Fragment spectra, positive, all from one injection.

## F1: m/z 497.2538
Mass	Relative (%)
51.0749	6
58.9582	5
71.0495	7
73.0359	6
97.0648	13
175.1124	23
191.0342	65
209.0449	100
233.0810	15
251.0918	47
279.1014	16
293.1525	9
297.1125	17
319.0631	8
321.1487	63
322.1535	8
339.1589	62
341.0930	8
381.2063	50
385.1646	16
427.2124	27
Tentative composition C29H37O7+. (p = 0.55). It comes off at 326 s.
Peak formulas, by exact mass: 427.2124 C25H31O6+ loss of C4H6O | 385.1646 C22H25O6+ loss of C7H12O | 381.2063 C24H29O4+ loss of C5H8O3 | 339.1589 C21H23O4+ loss of C8H14O3 | 321.1487 C21H21O3+ loss of C8H16O4 | 297.1125 C18H17O4+ | 279.1014 C18H15O3+ | 251.0918 C13H15O5+ | 233.0810 C13H13O4+ | 209.0449 C10H9O5+ | 191.0342 C10H7O4+ | 175.1124 C12H15O+ | 97.0648 C6H9O+ | 71.0495 C4H7O+

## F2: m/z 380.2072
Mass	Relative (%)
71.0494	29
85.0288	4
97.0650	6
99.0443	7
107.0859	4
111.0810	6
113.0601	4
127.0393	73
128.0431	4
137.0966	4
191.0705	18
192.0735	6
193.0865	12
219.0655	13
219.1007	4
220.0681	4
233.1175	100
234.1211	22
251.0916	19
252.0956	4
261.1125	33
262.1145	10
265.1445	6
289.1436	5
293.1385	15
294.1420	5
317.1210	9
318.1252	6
Likely formula C20H26O6 ([M+NH4]+, ion C20H30NO6+). (p = 0.76). It comes off at 327 s.
Peak formulas, by exact mass: 293.1385 C16H21O5+ loss of C4H9NO | 289.1436 C17H21O4+ loss of C3H9NO2 | 265.1445 C15H21O4+ loss of C5H9NO2 | 261.1125 C15H17O4+ loss of C5H13NO2 | 251.0916 C13H15O5+ loss of C7H15NO | 233.1175 C14H17O3+ loss of C6H13NO3 | 219.0655 C12H11O4+ loss of C8H19NO2 | 193.0865 C11H13O3+ loss of C9H17NO3 | 191.0705 C11H11O3+ loss of C9H19NO3 | 137.0966 C9H13O+ | 127.0393 C6H7O3+ | 111.0810 C7H11O+ | 99.0443 C5H7O2+ | 97.0650 C6H9O+ | 71.0494 C4H7O+

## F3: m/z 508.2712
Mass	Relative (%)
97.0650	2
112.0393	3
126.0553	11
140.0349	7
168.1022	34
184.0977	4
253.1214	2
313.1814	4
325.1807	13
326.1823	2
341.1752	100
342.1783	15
Tentative composition C30H38NO6+. This ion alone may not settle the call. (p = 0.59). It comes off at 329 s.
Peak formulas, by exact mass: 341.1752 C21H25O4+ loss of C9H13NO2 | 325.1807 C21H25O3+ loss of C9H13NO3 | 313.1814 C20H25O3+ loss of C10H13NO3 | 168.1022 C9H14NO2+ | 140.0349 C6H6NO3+ | 126.0553 C6H8NO2+

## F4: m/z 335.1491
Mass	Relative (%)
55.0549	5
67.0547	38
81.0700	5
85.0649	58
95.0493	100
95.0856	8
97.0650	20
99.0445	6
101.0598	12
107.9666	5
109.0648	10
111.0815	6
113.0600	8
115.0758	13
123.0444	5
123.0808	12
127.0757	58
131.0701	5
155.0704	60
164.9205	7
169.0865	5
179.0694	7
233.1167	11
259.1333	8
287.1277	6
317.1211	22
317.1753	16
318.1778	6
Tentative composition C18H23O6+. (p = 0.55). It comes off at 330 s.
Peak formulas, by exact mass: 287.1277 C17H19O4+ loss of CH4O2 | 259.1333 C16H19O3+ loss of C2H4O3 | 169.0865 C9H13O3+ loss of C9H10O3 | 155.0704 C8H11O3+ loss of C10H12O3 | 131.0701 C6H11O3+ | 127.0757 C7H11O2+ | 123.0444 C7H7O2+ | 115.0758 C6H11O2+ | 113.0600 C6H9O2+ | 111.0815 C7H11O+ | 109.0648 C7H9O+ | 101.0598 C5H9O2+ | 99.0445 C5H7O2+ | 97.0650 C6H9O+ | 95.0856 C7H11+ | 95.0493 C6H7O+ | 85.0649 C5H9O+ | 81.0700 C6H9+ | 67.0547 C5H7+ | 55.0549 C4H7+

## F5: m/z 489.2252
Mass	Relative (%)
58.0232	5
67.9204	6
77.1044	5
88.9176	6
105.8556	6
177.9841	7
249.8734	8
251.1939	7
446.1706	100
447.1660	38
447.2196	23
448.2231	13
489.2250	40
Likely formula C28H34O6 ([M+Na]+, ion C28H34NaO6+). This ion alone may not settle the call. (p = 0.71). It comes off at 330 s.
Peak formulas, by exact mass: 489.2250 C28H34NaO6+ (precursor) | 448.2231 C26H33NaO5+• | 446.1706 C25H27NaO6+•

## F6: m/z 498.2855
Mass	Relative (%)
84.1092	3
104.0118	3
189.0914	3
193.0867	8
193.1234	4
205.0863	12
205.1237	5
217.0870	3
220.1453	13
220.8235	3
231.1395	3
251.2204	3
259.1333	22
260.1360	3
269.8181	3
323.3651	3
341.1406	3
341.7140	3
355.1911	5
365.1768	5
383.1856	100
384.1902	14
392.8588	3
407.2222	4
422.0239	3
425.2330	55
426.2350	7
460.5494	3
Tentative composition C29H40NO6+. (p = 0.62). It comes off at 331 s.
Peak formulas, by exact mass: 425.2330 C26H33O5+ loss of C3H7NO | 407.2222 C26H31O4+ loss of C3H9NO2 | 383.1856 C23H27O5+ loss of C6H13NO | 365.1768 C23H25O4+ loss of C6H15NO2 | 355.1911 C22H27O4+ loss of C7H13NO2 | 259.1333 C16H19O3+ | 220.1453 C14H20O2+• | 205.1237 C13H17O2+ | 205.0863 C12H13O3+ | 193.0867 C11H13O3+

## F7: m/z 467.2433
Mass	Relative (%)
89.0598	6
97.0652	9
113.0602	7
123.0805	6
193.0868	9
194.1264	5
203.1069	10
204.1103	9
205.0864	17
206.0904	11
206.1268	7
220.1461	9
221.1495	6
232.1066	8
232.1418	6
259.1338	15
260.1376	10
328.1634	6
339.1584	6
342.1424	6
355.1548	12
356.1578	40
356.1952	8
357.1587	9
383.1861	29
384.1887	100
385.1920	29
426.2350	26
Tentative composition C28H35O6+. A better scan would help confirm this. Much of the strong signal is not assigned to this ion. It comes off at 332 s.

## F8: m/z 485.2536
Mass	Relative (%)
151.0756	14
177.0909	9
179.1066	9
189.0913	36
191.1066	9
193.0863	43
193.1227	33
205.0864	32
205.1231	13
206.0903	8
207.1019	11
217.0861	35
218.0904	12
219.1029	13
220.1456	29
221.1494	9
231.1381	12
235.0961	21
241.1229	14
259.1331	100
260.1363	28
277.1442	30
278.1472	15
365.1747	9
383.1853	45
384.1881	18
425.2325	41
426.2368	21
Likely formula C28H36O7 ([M+H]+, ion C28H37O7+). (p = 0.89). It comes off at 334 s.
Peak formulas, by exact mass: 425.2325 C26H33O5+ loss of C2H4O2 | 383.1853 C23H27O5+ loss of C5H10O2 | 365.1747 C23H25O4+ loss of C5H12O3 | 277.1442 C16H21O4+ | 259.1331 C16H19O3+ | 241.1229 C16H17O2+ | 235.0961 C13H15O4+ | 231.1381 C15H19O2+ | 220.1456 C14H20O2+• | 219.1029 C13H15O3+ | 217.0861 C13H13O3+ | 207.1019 C12H15O3+ | 205.1231 C13H17O2+ | 205.0864 C12H13O3+ | 193.1227 C12H17O2+ | 193.0863 C11H13O3+ | 191.1066 C12H15O2+ | 189.0913 C12H13O2+ | 179.1066 C11H15O2+ | 177.0909 C11H13O2+ | 151.0756 C9H11O2+
Possible structures for C28H36O7 [M+H]+ (probability): CCCc1c(OCCCOc2ccc(C(C)=O)c(OC)c2CCC)ccc2c1OC(C(=O)O)CC2, p=0.39 | something else, p=0.61

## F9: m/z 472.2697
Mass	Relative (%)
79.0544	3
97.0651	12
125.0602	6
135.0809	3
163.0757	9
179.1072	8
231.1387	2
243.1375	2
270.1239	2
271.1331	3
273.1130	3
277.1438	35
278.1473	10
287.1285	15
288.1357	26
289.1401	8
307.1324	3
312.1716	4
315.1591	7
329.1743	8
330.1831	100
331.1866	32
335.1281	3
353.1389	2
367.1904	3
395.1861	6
Tentative composition C27H38NO6+. (p = 0.59). It comes off at 336 s.
Peak formulas, by exact mass: 395.1861 C24H27O5+ loss of C3H11NO | 330.1831 C20H26O4+• | 329.1743 C20H25O4+ loss of C7H13NO2 | 315.1591 C19H23O4+ loss of C8H15NO2 | 288.1357 C17H20O4+• | 287.1285 C17H19O4+ loss of C10H19NO2 | 277.1438 C16H21O4+ loss of C11H17NO2 | 179.1072 C11H15O2+ | 163.0757 C10H11O2+ | 125.0602 C7H9O2+ | 97.0651 C6H9O+

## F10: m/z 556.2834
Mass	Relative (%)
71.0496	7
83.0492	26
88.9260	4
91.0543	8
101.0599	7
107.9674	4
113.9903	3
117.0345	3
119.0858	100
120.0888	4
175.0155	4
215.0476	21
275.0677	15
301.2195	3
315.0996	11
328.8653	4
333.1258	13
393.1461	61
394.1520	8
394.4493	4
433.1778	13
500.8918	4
Small ions: 119.0858 C9H11+, 101.0599 C5H9O2+, 91.0543 C7H7+, 83.0492 C5H7O+, 71.0496 C4H7O+. No formula scored well. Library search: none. It comes off at 340 s.

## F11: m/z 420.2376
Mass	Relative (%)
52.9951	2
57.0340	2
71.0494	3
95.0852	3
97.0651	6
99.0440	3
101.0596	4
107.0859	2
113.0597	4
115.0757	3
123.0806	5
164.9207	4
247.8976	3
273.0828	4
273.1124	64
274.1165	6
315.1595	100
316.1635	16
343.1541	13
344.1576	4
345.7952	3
Small ions: 97.0651 C6H9O+. Ranked ion formulas (unconfirmed): C23H34NO6+ 0.29. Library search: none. It comes off at 341 s.

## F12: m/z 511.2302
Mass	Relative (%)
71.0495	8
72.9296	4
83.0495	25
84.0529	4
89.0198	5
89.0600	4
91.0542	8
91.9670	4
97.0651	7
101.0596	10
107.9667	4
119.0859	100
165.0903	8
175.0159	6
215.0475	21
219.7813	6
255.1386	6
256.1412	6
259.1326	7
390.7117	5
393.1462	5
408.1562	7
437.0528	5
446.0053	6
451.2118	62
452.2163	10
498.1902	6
Ranked ion formulas (unconfirmed): C22H40O11P+ 0.61; C27H36NaO8+ 0.16. The first would be C22H39O11P as [M+H]+. If C22H40O11P+: assigned ions: 451.2118 C20H36O9P+, 393.1462 C20H26O6P+, 259.1326 C16H19O3+, 255.1386 C17H19O2+, 215.0475 C9H12O4P+, 175.0159 C6H8O4P+, 119.0859 C9H11+, 101.0596 C5H9O2+, 97.0651 C6H9O+, 91.0542 C7H7+, 89.0600 C4H9O2+, 83.0495 C5H7O+, 71.0495 C4H7O+. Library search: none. It comes off at 341 s.

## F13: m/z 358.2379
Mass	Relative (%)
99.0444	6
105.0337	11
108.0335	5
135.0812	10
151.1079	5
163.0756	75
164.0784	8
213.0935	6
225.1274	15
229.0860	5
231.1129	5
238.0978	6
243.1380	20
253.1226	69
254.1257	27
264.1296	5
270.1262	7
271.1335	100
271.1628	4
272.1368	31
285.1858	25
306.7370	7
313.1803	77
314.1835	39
Tentative composition C22H32NO3+. (p = 0.85). It comes off at 342 s.
Peak formulas, by exact mass: 313.1803 C20H25O3+ loss of C2H7N | 285.1858 C19H25O2+ loss of C3H7NO | 271.1335 C17H19O3+ loss of C5H13N | 243.1380 C16H19O2+ loss of C6H13NO | 229.0860 C14H13O3+ loss of C8H19N | 225.1274 C16H17O+ loss of C6H15NO2 | 163.0756 C10H11O2+ loss of C12H21NO | 135.0812 C9H11O+ | 105.0337 C7H5O+ | 99.0444 C5H7O2+

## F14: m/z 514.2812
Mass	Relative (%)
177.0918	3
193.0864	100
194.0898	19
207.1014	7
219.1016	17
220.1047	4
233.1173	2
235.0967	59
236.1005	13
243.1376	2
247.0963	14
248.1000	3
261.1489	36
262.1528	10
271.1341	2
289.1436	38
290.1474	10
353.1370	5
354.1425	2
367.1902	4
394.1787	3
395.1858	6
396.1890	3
Tentative composition C29H40NO7+. (p = 0.58). It comes off at 342 s.
Peak formulas, by exact mass: 395.1858 C24H27O5+ loss of C5H13NO2 | 289.1436 C17H21O4+ | 261.1489 C16H21O3+ | 247.0963 C14H15O4+ | 235.0967 C13H15O4+ | 219.1016 C13H15O3+ | 207.1014 C12H15O3+ | 193.0864 C11H13O3+

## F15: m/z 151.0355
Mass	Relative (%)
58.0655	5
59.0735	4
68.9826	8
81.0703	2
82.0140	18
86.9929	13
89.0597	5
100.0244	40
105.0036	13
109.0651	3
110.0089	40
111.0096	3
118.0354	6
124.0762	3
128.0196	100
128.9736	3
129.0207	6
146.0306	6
Reads as magnesium adduct ion (MgC5H7N2O2+). (p = 0.79). It comes off at 342 s.

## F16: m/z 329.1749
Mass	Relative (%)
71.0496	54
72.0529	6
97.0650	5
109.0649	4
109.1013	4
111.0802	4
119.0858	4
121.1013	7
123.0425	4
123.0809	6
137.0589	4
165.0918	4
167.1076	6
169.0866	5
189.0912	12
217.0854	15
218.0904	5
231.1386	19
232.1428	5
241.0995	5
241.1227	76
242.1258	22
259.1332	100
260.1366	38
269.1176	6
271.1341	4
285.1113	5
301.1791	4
Likely formula C20H24O4 ([M+H]+, ion C20H25O4+). (p = 0.87). It comes off at 343 s.
Peak formulas, by exact mass: 271.1341 C17H19O3+ loss of C3H6O | 269.1176 C17H17O3+ loss of C3H8O | 259.1332 C16H19O3+ loss of C4H6O | 241.1227 C16H17O2+ loss of C4H8O2 | 231.1386 C15H19O2+ loss of C5H6O2 | 217.0854 C13H13O3+ loss of C7H12O | 189.0912 C12H13O2+ loss of C8H12O2 | 169.0866 C9H13O3+ loss of C11H12O | 167.1076 C10H15O2+ loss of C10H10O2 | 121.1013 C9H13+ | 111.0802 C7H11O+ | 97.0650 C6H9O+ | 71.0496 C4H7O+

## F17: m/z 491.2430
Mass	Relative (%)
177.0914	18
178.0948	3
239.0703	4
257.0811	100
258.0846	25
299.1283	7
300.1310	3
Likely formula C30H34O6 ([M+H]+, ion C30H35O6+). (p = 0.75). It comes off at 345 s.
Peak formulas, by exact mass: 299.1283 C18H19O4+ loss of C12H16O2 | 257.0811 C15H13O4+ | 239.0703 C15H11O3+ | 177.0914 C11H13O2+

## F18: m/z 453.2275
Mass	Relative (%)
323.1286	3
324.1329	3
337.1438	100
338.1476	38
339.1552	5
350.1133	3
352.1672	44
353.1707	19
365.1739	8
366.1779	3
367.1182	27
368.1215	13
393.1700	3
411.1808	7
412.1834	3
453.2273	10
Likely formula C27H32O6 ([M+H]+, ion C27H33O6+). (p = 0.89). It comes off at 346 s.
Peak formulas, by exact mass: 453.2273 C27H33O6+ (precursor) | 411.1808 C24H27O6+ loss of C3H6 | 367.1182 C21H19O6+ loss of C6H14 | 352.1672 C22H24O4+• | 337.1438 C21H21O4+ loss of C6H12O2

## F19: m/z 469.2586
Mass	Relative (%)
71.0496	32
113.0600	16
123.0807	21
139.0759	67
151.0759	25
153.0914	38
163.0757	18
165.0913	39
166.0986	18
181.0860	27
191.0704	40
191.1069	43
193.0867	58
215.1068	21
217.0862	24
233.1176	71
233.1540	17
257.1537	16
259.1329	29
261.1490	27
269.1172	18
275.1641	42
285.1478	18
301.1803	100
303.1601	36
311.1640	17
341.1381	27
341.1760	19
Likely formula C28H36O6 ([M+H]+, ion C28H37O6+). A better scan would help confirm this. (p = 0.76). It comes off at 347 s.
Peak formulas, by exact mass: 341.1760 C21H25O4+ loss of C7H12O2 | 341.1381 C20H21O5+ loss of C8H16O | 311.1640 C20H23O3+ loss of C8H14O3 | 303.1601 C18H23O4+ loss of C10H14O2 | 301.1803 C19H25O3+ loss of C9H12O3 | 275.1641 C17H23O3+ loss of C11H14O3 | 269.1172 C17H17O3+ | 261.1490 C16H21O3+ | 259.1329 C16H19O3+ | 257.1537 C17H21O2+ | 233.1540 C15H21O2+ | 233.1176 C14H17O3+ | 217.0862 C13H13O3+ | 215.1068 C14H15O2+ | 193.0867 C11H13O3+ | 191.1069 C12H15O2+ | 191.0704 C11H11O3+ | 181.0860 C10H13O3+ | 166.0986 C10H14O2+• | 165.0913 C10H13O2+ | 163.0757 C10H11O2+ | 153.0914 C9H13O2+ | 151.0759 C9H11O2+ | 139.0759 C8H11O2+ | 113.0600 C6H9O2+ | 71.0496 C4H7O+

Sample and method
Source: Homo sapiens
Acquired on: Q Exactive
Sample: material: tooth crown (enamel and dentin); treatment: peroxymonosulfate bleaching; method: C18 LC-MS/MS positive mode DDA, Q Exactive
Title: phase 3 300 human teeth samples
Keywords: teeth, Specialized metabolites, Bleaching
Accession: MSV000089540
